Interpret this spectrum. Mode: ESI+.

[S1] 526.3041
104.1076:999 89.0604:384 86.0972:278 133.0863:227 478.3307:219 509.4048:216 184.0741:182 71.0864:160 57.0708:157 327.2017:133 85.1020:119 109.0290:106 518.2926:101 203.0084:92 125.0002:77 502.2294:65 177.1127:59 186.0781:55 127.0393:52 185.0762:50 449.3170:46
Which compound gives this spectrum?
Small ions: 104.1076 C5H14NO+, 89.0604 C4H9O2+, 86.0972 C5H12N+, 85.1020 C6H13+, 71.0864 C5H11+, 57.0708 C4H9+. Often a marker: 104.1076 (choline), 89.0604 (polyethylene glycol unit); isomers are possible. No confident formula. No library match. Observed at 230 s.

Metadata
Source: Homo sapiens
Acquired on: Q-Exactive
Study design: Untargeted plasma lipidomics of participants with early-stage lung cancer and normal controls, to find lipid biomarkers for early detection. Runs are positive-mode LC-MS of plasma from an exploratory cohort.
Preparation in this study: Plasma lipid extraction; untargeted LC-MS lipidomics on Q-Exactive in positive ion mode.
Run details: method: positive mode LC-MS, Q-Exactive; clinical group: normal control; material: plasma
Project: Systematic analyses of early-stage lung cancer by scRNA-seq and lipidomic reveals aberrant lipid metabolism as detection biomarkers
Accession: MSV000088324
